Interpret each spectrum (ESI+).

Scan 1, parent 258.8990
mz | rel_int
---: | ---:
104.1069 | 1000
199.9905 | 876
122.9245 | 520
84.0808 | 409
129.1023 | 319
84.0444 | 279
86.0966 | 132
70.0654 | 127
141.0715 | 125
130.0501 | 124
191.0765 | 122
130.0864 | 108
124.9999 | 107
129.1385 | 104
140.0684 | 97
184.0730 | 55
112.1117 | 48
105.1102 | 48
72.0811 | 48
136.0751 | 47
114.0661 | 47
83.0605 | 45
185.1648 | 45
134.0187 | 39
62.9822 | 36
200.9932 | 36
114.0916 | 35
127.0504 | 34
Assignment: Probably not a sample metabolite as such: salt cluster ion, C3H3O6Na2K2+. A better scan would help confirm this. Retention time: 16 s.

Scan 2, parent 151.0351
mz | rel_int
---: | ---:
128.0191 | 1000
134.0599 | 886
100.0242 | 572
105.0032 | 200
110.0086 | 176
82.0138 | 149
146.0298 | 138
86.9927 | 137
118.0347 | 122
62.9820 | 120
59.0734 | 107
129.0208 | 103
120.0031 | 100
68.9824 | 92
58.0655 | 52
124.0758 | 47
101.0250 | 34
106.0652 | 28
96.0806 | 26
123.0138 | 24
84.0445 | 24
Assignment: Probably not a sample metabolite as such: magnesium adduct ion, MgC5H7N2O2+. Retention time: 14 s.

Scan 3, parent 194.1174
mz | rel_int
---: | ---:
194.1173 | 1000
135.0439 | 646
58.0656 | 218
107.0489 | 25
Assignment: [M]+ of C11H16NO2; best candidate, uncertain: (4-carboxyphenyl)methyl-trimethylazanium, C[N+](C)(C)Cc1ccc(C(=O)O)cc1. Retention time: 4 s.
Ranked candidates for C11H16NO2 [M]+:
(4-carboxyphenyl)methyl-trimethylazanium, C[N+](C)(C)Cc1ccc(C(=O)O)cc1: 0.58
(3-carboxyphenyl)methyl-trimethylazanium, C[N+](C)(C)Cc1cccc(C(=O)O)c1: 0.06
something else: 0.36
Peak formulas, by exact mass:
58.0656 C3H8N+
135.0439 C8H7O2+ (loss of C3H9N)
194.1173 C11H16NO2+ precursor

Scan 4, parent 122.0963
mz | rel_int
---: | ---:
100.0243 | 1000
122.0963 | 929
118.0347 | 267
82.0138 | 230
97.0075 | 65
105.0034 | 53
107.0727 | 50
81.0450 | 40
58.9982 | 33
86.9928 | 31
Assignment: Ion formula probably C8H12N+. Some main peaks are unassigned, so the spectrum may be mixed. Retention time: 13 s.

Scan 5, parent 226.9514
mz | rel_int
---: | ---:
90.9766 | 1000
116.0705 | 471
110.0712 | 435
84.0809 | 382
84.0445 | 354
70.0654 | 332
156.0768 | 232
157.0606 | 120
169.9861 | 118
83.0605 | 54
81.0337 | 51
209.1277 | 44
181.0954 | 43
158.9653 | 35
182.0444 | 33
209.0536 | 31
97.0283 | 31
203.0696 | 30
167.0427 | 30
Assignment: Probably not a sample metabolite as such: salt cluster ion, C3HO4F3Na3+. A better scan would help confirm this. Retention time: 16 s.

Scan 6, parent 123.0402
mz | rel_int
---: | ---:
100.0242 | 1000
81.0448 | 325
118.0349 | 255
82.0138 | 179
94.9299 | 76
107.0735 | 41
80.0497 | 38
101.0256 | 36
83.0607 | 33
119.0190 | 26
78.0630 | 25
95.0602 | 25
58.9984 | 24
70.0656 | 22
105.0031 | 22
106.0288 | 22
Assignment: Probably not a sample metabolite as such: magnesium adduct ion, MgC4H7N2O+. Retention time: 14 s.

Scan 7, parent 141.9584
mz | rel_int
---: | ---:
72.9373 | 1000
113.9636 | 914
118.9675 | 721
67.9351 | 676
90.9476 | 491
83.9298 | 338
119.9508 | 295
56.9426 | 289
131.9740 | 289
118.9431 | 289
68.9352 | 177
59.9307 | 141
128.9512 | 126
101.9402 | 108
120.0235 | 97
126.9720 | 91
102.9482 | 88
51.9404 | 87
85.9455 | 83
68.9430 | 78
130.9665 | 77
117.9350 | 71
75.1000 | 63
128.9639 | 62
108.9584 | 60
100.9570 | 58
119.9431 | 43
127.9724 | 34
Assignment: Likely inorganic or metal-containing ion. Retention time: 3 s.

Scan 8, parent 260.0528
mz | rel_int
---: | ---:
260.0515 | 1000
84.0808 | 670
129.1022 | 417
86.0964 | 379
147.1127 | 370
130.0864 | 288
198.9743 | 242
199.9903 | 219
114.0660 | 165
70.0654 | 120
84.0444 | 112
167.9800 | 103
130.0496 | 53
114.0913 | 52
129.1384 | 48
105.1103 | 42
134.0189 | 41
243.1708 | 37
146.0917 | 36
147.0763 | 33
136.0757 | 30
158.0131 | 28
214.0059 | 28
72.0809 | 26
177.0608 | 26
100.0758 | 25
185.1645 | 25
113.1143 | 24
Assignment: Ion formula probably C11H11NNaO5+. Another ion of the same compound would help confirm this. Retention time: 17 s.

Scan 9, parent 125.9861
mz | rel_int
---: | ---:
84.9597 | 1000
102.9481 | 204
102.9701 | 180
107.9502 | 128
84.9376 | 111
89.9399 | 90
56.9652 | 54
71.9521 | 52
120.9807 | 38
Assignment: Likely inorganic or metal-containing ion. Retention time: 4 s.

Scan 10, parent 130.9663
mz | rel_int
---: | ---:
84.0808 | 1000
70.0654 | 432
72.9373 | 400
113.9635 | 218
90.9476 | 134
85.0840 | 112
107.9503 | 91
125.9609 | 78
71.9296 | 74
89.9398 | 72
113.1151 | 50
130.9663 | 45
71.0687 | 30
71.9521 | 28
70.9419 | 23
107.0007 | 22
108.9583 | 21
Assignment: Probably not a sample metabolite as such: iron adduct ion, FeC2H5NO2+. Retention time: 13 s.

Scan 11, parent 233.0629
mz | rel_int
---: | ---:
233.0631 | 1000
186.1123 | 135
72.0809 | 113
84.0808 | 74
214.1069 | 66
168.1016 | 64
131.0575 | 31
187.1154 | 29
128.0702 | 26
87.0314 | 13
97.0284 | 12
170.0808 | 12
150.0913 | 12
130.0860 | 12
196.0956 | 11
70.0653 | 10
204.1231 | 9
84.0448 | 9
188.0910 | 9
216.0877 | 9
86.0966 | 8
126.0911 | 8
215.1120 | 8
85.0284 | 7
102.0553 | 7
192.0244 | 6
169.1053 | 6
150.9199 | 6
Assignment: Low-mass fragments fit 102.0553 C4H8NO2+, 97.0284 C5H5O2+, 70.0653 C4H8N+. Retention time: 18 s.

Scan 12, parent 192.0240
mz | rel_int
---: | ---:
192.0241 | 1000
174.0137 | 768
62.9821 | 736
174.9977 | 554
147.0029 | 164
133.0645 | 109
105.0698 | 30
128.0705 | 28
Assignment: Losses from the precursor: NH3 to 174.9977, H2O to 174.0137, CH3NO to 147.0029, C5H7NO3 to 62.9821. Retention time: 17 s.

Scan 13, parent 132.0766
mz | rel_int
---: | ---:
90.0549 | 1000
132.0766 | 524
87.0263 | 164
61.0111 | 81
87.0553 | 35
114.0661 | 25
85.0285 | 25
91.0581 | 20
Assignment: Likely Creatine, CN(CC(=O)O)C(=N)N (C4H9N3O2, [M+H]+). Class: Carboxylic acids and derivatives. Retention time: 18 s.
Ranked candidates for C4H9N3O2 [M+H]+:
Creatine, CN(CC(=O)O)C(=N)N: 0.83
something else: 0.17
Peak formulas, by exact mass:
90.0549 C3H8NO2+ (loss of CH2N2)
132.0766 C4H10N3O2+ precursor

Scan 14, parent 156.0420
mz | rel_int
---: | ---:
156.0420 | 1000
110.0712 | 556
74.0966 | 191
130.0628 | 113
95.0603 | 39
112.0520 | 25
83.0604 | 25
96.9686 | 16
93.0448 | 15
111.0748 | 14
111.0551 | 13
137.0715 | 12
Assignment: Likely inorganic or metal-containing ion. A better scan would help confirm this. Retention time: 15 s.

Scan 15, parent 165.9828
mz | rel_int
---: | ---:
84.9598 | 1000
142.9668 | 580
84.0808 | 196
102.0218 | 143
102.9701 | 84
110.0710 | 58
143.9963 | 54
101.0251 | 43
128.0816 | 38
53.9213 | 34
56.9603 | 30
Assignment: Likely inorganic or metal-containing ion. Retention time: 14 s.

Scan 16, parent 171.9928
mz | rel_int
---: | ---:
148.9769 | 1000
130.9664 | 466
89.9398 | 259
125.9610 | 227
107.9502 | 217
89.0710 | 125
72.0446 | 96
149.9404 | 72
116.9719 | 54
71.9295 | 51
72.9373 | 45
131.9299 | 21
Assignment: Likely inorganic or metal-containing ion. Retention time: 4 s.

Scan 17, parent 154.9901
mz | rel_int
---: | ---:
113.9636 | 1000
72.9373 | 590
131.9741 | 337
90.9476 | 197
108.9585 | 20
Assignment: Likely inorganic or metal-containing ion. Retention time: 6 s.

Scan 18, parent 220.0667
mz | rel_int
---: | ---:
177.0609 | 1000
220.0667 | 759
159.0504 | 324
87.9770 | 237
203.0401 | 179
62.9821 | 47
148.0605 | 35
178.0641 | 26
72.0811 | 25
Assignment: Losses from the precursor: NH3 to 203.0401, HNCO to 177.0609. Retention time: 16 s.

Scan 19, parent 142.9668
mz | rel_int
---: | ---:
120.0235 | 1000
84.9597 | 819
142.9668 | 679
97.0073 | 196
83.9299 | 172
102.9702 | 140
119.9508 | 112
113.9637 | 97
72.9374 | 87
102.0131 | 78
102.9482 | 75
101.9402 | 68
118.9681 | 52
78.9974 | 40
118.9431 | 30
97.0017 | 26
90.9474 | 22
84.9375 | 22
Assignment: Likely inorganic or metal-containing ion. Retention time: 5 s.

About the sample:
Organism: Rattus
Instrument: Q Exactive
Preparation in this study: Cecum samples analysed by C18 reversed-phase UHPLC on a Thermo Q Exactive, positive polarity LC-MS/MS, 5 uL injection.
Material: cecum
Method: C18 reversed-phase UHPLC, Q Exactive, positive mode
Title: SEED - Rat Cecum
